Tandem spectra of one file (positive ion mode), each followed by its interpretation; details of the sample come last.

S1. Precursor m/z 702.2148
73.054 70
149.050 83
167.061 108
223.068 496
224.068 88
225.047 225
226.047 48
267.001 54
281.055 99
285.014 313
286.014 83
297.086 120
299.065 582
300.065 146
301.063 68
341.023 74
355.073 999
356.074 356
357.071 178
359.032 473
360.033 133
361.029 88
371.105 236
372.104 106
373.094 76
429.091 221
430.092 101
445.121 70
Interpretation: Reads as siloxane background ion. (p = 0.95). It comes off at 8.1 min.

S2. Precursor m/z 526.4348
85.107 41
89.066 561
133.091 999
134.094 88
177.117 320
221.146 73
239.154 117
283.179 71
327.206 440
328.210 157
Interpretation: Best ion formula, uncertain: C27H60NO8+. The call may need more than this one scan. Much of the strong signal is not assigned to this ion. It comes off at 6.6 min.

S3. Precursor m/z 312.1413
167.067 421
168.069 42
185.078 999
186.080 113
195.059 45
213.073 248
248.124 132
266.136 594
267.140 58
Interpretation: Neutral losses: CH2O2 to 266.136, CH2O2 + H2O to 248.124. Ranked ion formulas (unconfirmed): C10H22N3O8+ (score 0.21, explains 86%). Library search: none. It comes off at 5.1 min.

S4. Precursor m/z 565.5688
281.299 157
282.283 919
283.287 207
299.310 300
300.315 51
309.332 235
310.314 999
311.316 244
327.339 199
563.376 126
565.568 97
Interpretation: Best ion formula, uncertain: C36H73N2O2+. The call may need more than this one scan. Much of the strong signal is not assigned to this ion. It comes off at 7.7 min.

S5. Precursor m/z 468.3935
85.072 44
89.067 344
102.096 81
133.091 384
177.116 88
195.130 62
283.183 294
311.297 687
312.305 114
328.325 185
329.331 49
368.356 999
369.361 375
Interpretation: Best ion formula, uncertain: C24H54NO7+. This scan alone may not settle the call. It comes off at 6.3 min.

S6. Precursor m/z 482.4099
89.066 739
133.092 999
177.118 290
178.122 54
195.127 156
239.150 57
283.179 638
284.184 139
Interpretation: Best ion formula, uncertain: C25H56NO7+. This scan alone may not settle the call. Much of the strong signal is not assigned to this ion. It comes off at 6.6 min.

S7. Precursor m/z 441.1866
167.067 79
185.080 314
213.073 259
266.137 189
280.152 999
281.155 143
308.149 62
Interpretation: No confident formula. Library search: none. It comes off at 4.6 min.

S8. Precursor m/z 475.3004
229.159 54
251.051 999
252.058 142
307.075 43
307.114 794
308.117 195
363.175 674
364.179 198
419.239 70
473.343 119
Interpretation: C28H44O4P+; most likely C28H43O4P as [M+H]+. No structure assigned. It comes off at 7.7 min.

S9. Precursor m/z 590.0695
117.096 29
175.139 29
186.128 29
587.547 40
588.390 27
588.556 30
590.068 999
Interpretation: Reads as inorganic or metal-containing ion. This scan alone may not settle the call. (p = 0.78). It comes off at 8.6 min.

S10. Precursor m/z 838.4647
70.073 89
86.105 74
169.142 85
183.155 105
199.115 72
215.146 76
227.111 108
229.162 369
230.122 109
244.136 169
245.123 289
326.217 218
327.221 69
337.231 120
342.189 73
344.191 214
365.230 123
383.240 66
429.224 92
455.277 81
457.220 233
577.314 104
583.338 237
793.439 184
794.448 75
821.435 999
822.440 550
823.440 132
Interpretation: Neutral losses: NH3 to 821.435, CH3NO to 793.439. No confident formula. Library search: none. It comes off at 4.2 min.

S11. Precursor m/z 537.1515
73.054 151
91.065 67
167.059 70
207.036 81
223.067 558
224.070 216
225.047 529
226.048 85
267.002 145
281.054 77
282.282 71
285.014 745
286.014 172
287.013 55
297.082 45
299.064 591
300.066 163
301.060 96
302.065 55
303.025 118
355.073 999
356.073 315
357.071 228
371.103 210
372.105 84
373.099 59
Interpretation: Reads as siloxane background ion. (p = 0.95). It comes off at 7.2 min.

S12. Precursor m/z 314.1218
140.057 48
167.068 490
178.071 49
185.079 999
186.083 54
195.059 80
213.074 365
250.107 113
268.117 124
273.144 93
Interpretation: Neutral losses: CH2O2 to 268.117, CH2O2 + H2O to 250.107, C5H7NO3 to 185.079. No confident formula. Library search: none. It comes off at 4.3 min.

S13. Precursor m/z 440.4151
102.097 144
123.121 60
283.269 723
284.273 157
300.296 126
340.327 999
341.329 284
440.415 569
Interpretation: Best ion formula, uncertain: C27H54NO3+. This scan alone may not settle the call. Much of the strong signal is not assigned to this ion. It comes off at 5.9 min.

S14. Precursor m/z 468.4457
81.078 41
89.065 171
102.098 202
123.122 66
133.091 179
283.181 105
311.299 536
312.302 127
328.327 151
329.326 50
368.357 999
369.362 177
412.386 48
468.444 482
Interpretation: Best ion formula, uncertain: C29H58NO3+. The call may need more than this one scan. It comes off at 6.3 min.

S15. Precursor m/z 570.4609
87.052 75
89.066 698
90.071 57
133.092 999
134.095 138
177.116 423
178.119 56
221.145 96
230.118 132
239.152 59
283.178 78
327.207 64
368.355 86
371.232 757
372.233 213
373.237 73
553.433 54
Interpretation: Best ion formula, uncertain: C29H64NO9+. This scan alone may not settle the call. Much of the strong signal is not assigned to this ion. It comes off at 6.5 min.

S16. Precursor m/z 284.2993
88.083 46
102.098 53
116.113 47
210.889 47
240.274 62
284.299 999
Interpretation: Reads as inorganic or metal-containing ion. This scan alone may not settle the call. (p = 0.78). It comes off at 7.4 min.

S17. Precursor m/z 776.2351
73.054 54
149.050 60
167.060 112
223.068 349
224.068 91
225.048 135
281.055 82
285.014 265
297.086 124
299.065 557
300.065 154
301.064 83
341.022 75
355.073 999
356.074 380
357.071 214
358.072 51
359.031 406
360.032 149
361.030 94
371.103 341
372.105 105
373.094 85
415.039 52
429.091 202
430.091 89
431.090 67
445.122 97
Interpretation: Reads as siloxane background ion. (p = 0.95). It comes off at 8.5 min.

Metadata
Organism or sample type: Staphylococcus aureus
MS platform: maXis
Preparation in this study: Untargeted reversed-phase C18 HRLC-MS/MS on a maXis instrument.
Medium: RPMI
Method: RP-C18 untargeted LC-MS/MS, maXis
Project: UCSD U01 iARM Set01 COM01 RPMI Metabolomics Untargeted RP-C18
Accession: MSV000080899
